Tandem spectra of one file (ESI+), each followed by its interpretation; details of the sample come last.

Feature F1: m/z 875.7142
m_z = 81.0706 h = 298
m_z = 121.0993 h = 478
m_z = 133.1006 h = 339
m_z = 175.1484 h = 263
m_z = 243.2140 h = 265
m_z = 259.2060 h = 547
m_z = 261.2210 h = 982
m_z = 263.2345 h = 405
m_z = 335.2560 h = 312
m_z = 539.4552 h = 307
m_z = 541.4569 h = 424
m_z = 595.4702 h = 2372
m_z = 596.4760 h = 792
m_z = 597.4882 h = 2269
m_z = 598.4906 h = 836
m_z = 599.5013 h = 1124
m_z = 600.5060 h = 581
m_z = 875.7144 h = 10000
Ion formula C57H95O6+; adduct and structure open. Retention 10.3 min.

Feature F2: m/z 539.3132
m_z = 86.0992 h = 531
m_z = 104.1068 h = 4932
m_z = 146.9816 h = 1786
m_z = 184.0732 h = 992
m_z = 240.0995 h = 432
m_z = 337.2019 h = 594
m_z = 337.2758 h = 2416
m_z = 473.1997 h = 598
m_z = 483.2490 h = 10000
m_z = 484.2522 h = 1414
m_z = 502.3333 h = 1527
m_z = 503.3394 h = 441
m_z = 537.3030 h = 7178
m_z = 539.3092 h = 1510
Tentative composition C29H48O7P+. This ion alone may not settle the call. Much of the strong signal is not assigned to this ion. Retention 6.8 min.

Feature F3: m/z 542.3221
m_z = 86.0970 h = 748 label = C5H12N+
m_z = 104.1086 h = 512
m_z = 146.9815 h = 10000 label = C2H5NaO4P+
m_z = 164.9905 h = 479
m_z = 184.0741 h = 630
m_z = 240.0984 h = 799
m_z = 337.2016 h = 526
m_z = 337.2726 h = 7920
m_z = 338.2772 h = 1515
m_z = 359.1717 h = 477
m_z = 359.2554 h = 625 label = C21H36NaO3+
m_z = 473.1943 h = 450
m_z = 483.2478 h = 6919 label = C23H41NaO7P+ loss of C3H9N
m_z = 484.2534 h = 2539
m_z = 539.3130 h = 512
m_z = 542.3220 h = 3257
Likely formula C26H50NO7P ([M+Na]+, ion C26H50NNaO7P+). Retention 6.7 min.

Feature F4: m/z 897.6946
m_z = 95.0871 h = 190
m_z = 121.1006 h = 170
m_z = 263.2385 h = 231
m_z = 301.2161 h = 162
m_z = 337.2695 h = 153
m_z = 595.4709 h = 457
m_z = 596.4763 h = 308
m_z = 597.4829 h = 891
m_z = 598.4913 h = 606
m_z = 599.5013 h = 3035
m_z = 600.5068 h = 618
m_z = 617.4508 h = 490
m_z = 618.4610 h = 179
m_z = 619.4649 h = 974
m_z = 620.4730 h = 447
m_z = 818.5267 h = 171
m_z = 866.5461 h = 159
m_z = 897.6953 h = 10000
Tentative composition C57H94NaO6+. Retention 10.2 min.

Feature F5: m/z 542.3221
m_z = 86.0978 h = 579
m_z = 104.1070 h = 3811 label = C5H14NO+
m_z = 146.9810 h = 1891 label = C2H5NaO4P+
m_z = 184.0725 h = 415
m_z = 337.2059 h = 679
m_z = 337.2739 h = 1128 label = C21H37O3+
m_z = 338.2764 h = 505
m_z = 473.1966 h = 733
m_z = 483.2482 h = 10000 label = C23H41NaO7P+ loss of C3H9N
m_z = 484.2512 h = 2208
m_z = 502.3274 h = 522
m_z = 542.3246 h = 1548
Likely the lipid LPC 18:2 (C26H50NO7P, [M+Na]+). This scan alone may not settle the call. Retention 6.8 min.

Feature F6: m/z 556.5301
m_z = 109.1006 h = 502 label = C8H13+
m_z = 252.2688 h = 961 label = C17H34N+
m_z = 256.2641 h = 2639 label = C16H34NO+
m_z = 257.2675 h = 820
m_z = 264.2685 h = 4912 label = C18H34N+
m_z = 265.2544 h = 2260
m_z = 282.2806 h = 9141
m_z = 283.2832 h = 1573
m_z = 300.2898 h = 7070 label = C18H38NO2+
m_z = 301.2964 h = 1887
m_z = 318.3018 h = 3879
m_z = 319.3068 h = 651
m_z = 520.5084 h = 1829 label = C34H66NO2+ loss of 2 H2O
m_z = 521.5067 h = 836
m_z = 538.5196 h = 10000 label = C34H68NO3+ loss of H2O
m_z = 539.5254 h = 3943
m_z = 540.5234 h = 537
m_z = 556.5309 h = 1864 label = precursor
Likely the lipid Cer 34:0;O3 (C34H69NO4, [M+H]+). Retention 11.0 min.

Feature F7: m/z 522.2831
m_z = 109.1031 h = 598
m_z = 119.0867 h = 633
m_z = 123.1139 h = 529
m_z = 184.0743 h = 1746 label = C5H15NO4P+
m_z = 193.1627 h = 563
m_z = 337.2730 h = 10000 label = C21H37O3+
m_z = 338.2755 h = 3694
m_z = 359.1710 h = 904
A weak lead: LPS 18:2, C24H44NO9P, [M+H]+. Retention 6.6 min.

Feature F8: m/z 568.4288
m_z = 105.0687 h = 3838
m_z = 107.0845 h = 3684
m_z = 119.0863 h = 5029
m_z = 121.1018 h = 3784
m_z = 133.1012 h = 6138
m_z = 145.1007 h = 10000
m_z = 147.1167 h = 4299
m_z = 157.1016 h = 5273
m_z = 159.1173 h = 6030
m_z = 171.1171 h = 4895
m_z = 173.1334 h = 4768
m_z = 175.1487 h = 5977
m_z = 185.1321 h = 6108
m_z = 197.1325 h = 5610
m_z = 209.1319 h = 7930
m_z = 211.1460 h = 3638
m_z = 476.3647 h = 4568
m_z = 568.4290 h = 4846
Small ions: 171.1171 C13H15+, 159.1173 C12H15+, 157.1016 C12H13+, 147.1167 C11H15+, 133.1012 C10H13+. Retention 9.7 min.

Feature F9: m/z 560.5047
m_z = 250.2525 h = 656 label = C17H32N+
m_z = 262.2531 h = 10000 label = C18H32N+
m_z = 263.2560 h = 2115
m_z = 280.2637 h = 1824 label = C18H34NO+
m_z = 281.2667 h = 560
A weak lead: Cer 36:4;O2, C36H65NO3, [M+H]+. Retention 10.6 min.

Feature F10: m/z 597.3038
m_z = 155.0106 h = 1394 label = C3H8O5P+
m_z = 261.0386 h = 530 label = C13H9O6+
m_z = 263.2362 h = 515 label = C18H31O+
m_z = 335.0762 h = 420
m_z = 337.2733 h = 10000 label = C21H37O3+
m_z = 338.2778 h = 1719
m_z = 339.2800 h = 533
A weak lead: LPI 18:2, C27H49O12P, [M+H]+. Retention 6.6 min.

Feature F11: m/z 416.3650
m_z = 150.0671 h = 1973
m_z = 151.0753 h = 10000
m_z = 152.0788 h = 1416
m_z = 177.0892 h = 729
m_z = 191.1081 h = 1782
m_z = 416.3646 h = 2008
Formula candidates: C24H51NO2P+ (47% of fragment height). Retention 10.9 min.

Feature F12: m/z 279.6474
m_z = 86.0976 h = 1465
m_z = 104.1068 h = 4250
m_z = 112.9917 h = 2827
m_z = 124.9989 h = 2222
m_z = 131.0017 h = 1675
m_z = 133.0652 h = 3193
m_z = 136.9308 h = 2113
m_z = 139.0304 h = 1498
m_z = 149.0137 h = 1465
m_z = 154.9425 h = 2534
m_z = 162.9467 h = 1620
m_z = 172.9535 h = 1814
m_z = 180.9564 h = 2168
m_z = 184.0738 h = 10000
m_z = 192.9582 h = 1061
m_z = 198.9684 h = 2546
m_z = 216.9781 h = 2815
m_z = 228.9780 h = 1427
Not annotated. Retention 6.8 min.

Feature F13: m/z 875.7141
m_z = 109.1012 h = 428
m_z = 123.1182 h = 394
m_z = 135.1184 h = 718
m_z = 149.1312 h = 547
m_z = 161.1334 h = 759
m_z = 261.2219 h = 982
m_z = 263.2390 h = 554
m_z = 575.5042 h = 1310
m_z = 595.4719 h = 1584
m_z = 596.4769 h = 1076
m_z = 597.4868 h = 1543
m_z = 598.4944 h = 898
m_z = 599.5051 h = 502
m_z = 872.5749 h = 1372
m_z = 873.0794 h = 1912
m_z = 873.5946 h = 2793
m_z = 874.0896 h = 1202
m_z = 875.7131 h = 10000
Tentative composition C55H96NaO6+. This ion alone may not settle the call. Retention 10.9 min.

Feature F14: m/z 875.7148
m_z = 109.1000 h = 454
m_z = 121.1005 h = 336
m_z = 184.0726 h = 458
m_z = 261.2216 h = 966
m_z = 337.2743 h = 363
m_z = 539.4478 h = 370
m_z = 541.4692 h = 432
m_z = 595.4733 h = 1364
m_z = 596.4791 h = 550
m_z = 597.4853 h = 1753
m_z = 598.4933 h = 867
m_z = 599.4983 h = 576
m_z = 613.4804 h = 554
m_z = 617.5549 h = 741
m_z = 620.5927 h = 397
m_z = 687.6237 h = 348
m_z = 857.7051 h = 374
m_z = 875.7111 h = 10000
Ion formula C57H95O6+; adduct and structure open. Retention 8.7 min.

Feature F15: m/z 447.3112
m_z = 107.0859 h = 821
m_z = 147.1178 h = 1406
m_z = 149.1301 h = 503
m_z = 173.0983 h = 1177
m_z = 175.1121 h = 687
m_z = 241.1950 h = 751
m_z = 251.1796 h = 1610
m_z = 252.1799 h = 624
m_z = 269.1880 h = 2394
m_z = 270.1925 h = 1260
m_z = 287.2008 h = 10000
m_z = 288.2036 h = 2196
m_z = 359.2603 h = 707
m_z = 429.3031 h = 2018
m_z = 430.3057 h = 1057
Tentative composition C27H43O5+. This spectrum alone may not be enough to confirm it. Retention 5.0 min.

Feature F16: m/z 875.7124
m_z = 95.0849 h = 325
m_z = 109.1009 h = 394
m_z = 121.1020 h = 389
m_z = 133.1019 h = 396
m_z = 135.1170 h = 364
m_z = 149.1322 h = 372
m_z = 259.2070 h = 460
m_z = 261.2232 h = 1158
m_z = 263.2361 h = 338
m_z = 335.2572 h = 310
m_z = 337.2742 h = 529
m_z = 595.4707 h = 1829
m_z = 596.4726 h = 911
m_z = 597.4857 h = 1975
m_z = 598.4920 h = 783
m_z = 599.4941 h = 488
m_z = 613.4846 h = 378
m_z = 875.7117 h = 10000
Ion formula C57H95O6+; adduct and structure open. Retention 9.3 min.

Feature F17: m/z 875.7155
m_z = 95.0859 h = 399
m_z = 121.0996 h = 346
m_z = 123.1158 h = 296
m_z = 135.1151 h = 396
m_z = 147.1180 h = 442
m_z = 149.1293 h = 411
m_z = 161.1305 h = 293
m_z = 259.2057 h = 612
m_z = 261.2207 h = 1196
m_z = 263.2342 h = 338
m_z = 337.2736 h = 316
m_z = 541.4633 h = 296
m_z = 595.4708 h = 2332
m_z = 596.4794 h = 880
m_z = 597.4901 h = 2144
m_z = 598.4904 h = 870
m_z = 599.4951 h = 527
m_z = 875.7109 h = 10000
Likely formula C57H94O6 ([M+H]+, ion C57H95O6+). Retention 9.8 min.

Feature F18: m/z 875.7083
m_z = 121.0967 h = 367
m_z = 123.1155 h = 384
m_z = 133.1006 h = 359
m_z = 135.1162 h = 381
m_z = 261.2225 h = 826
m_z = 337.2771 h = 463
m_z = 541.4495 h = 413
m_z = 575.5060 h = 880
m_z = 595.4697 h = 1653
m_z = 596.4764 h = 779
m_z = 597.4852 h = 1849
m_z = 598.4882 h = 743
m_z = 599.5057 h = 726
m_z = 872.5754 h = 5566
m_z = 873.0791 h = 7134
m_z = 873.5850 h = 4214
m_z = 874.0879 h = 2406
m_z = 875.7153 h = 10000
Tentative composition C55H96NaO6+. This ion alone may not settle the call. Much of the strong signal is not assigned to this ion. Retention 10.9 min.

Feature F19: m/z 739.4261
m_z = 85.0284 h = 865 label = C4H5O2+
m_z = 115.0755 h = 1519 label = C6H11O2+
m_z = 127.0409 h = 861
m_z = 145.0497 h = 900 label = C6H9O4+
m_z = 157.1018 h = 1449 label = C12H13+
m_z = 167.1041 h = 907
m_z = 253.1951 h = 10000 label = C19H25+
m_z = 254.1978 h = 2496
m_z = 255.2074 h = 983
m_z = 271.2055 h = 3040 label = C19H27O+
m_z = 272.2088 h = 887
m_z = 397.3102 h = 887 label = C27H41O2+
m_z = 433.2604 h = 3035
m_z = 434.2614 h = 1059
m_z = 435.2744 h = 1007 label = C25H39O6+
m_z = 577.3723 h = 4763 label = C33H53O8+
m_z = 578.3779 h = 1531
m_z = 739.4255 h = 1711 label = precursor
[M+H-H2O]+ of C39H64O14; a weak lead is CC(CCC1(O)OC2CC3C4CC=C5CC(OC6OC(CO)C(O)C(O)C6O)CCC5(C)C4CCC3(C)C2C1C)COC1OC(CO)C(O)C(O)C1O or something close to it. Retention 4.7 min.
Chance of each structure: CC(CCC1(O)OC2CC3C4CC=C5CC(OC6OC(CO)C(O)C(O)C6O)CCC5(C)C4CCC3(C)C2C1C)COC1OC(CO)C(O)C(O)C1O as [M+H-H2O]+, p=13% | Funkioside C, CC1CCC2(OC1)OC1CC3C4CC=C5CC(OC6OC(CO)C(OC7OC(CO)C(O)C(O)C7O)C(O)C6O)CCC5(C)C4CCC3(C)C1C2C as [M+H]+, p=13% | Melongoside F, CC1CCC2(OC1)OC1CC3C4CC=C5CC(OC6OC(CO)C(O)C(O)C6OC6OC(CO)C(O)C(O)C6O)CCC5(C)C4CCC3(C)C1C2C as [M+H]+, p=7% | CC1CCC2(OC1)OC1CC3C4CC=C5CC(OC6OC(CO)C(O)C(OC7OC(CO)C(O)C(O)C7O)C6O)CCC5(C)C4CCC3(C)C1C2C as [M+H]+, p=4% | none of these, p=63%

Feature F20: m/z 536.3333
m_z = 104.1069 h = 1417 label = C5H14NO+
m_z = 125.0006 h = 836 label = C2H6O4P+
m_z = 184.0736 h = 10000 label = C5H15NO4P+
m_z = 185.0767 h = 494
m_z = 258.1090 h = 483
m_z = 518.3240 h = 1515 label = C26H49NO7P+ loss of H2O
m_z = 519.3221 h = 483
m_z = 534.3160 h = 667
Likely formula C26H50NO8P ([M+H]+, ion C26H51NO8P+). Retention 5.8 min.

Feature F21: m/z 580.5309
m_z = 264.2693 h = 5059 label = C18H34N+
m_z = 265.2580 h = 1114
m_z = 282.2796 h = 10000 label = C18H36NO+
m_z = 283.2871 h = 1730
m_z = 299.3073 h = 1592
m_z = 300.2903 h = 5864 label = C18H38NO2+
m_z = 301.2981 h = 734
m_z = 310.3119 h = 1212
m_z = 311.3133 h = 734
m_z = 318.3009 h = 3872 label = C18H40NO3+
m_z = 319.3032 h = 773
m_z = 324.2935 h = 2747
m_z = 341.3162 h = 884
m_z = 544.5133 h = 1265
m_z = 562.5202 h = 7183 label = C36H68NO3+ loss of H2O
m_z = 563.5229 h = 3218
m_z = 578.5204 h = 812
m_z = 580.5281 h = 1022 label = precursor
Likely formula C36H69NO4 ([M+H]+, ion C36H70NO4+). Retention 10.6 min.

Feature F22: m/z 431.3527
m_z = 137.0591 h = 1564 label = C8H9O2+
m_z = 151.0755 h = 4253 label = C9H11O2+
m_z = 165.0541 h = 2399 label = C9H9O3+
m_z = 165.0914 h = 4722 label = C10H13O2+
m_z = 167.0696 h = 10000 label = C9H11O3+
m_z = 168.0736 h = 976
m_z = 175.0714 h = 805
m_z = 177.0908 h = 1350 label = C11H13O2+
m_z = 179.0724 h = 861
m_z = 179.1052 h = 1017
m_z = 189.0916 h = 733 label = C12H13O2+
m_z = 193.0853 h = 2205 label = C11H13O3+
m_z = 203.1101 h = 823
m_z = 205.1212 h = 1156
m_z = 207.1014 h = 1698 label = C12H15O3+
m_z = 221.1173 h = 1080 label = C13H17O3+
m_z = 235.1303 h = 776
m_z = 431.3529 h = 2537 label = precursor
Likely formula C28H46O3 ([M+H]+, ion C28H47O3+). Retention 10.7 min.
Chance of each structure for C28H46O3 [M+H]+: CC1=C(C)C2=C(CCC(C)(CCCC(C)CCCC(C)CCCC(C)C)O2)C(=O)C1=O, p=11% | CC(=CCC1=C(O)C(C)=C(C)C(=O)C1=O)CCCC(C)CCCC(C)CCCC(C)C, p=6% | Cc1c(O)cc2c(c1C)OC(C)(CCCC(C)CCCC(C)CCCC(C)C)CC2=O, p=5% | Cc1c(O)cc2c(c1C=O)OC(C)(CCCC(C)CCCC(C)CCCC(C)C)CC2, p=3% | none of these, p=75%

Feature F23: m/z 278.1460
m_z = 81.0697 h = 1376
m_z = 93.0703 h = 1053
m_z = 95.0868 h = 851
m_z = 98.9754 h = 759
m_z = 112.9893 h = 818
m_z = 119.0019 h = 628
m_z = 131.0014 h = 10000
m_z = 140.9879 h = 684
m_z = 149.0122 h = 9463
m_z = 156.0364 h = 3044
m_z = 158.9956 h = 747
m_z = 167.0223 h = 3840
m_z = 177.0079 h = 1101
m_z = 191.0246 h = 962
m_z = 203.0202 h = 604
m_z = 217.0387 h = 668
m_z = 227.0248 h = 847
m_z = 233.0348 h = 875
Small ions: 93.0703 C7H9+, 81.0697 C6H9+. Retention 7.2 min.

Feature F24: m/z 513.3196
m_z = 98.9840 h = 525 label = H4O4P+
m_z = 109.1026 h = 576
m_z = 155.0104 h = 923 label = C3H8O5P+
m_z = 341.3059 h = 10000 label = C21H41O3+
m_z = 342.3080 h = 2615
Likely the lipid LPG 18:0 (C24H49O9P, [M+H]+). Retention 7.8 min.

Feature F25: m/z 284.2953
m_z = 70.0653 h = 485 label = C4H8N+
m_z = 84.0808 h = 920 label = C5H10N+
m_z = 228.8926 h = 1036
m_z = 266.2852 h = 1115 label = C18H36N+ loss of H2O
m_z = 284.2948 h = 10000 label = precursor
Likely formula C18H37NO ([M+H]+, ion C18H38NO+). Retention 9.8 min.

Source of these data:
Source given for the study: food metagenome
Mass spectrometer: maXis
Study design: Global FoodOmics survey of thousands of food and beverage samples, ethanol-extracted and profiled by untargeted LC-MS/MS. It includes a cider fermentation time series of apple juice and skin sampled over fermentation days across orchards and apple varieties.
Extract: ethanol-water
Material: food
Method: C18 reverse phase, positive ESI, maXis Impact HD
Data set: GFOP - Food - Plate1-26;28
Tags: Food, Global FoodOmics, GFOP, Beverage
Accession: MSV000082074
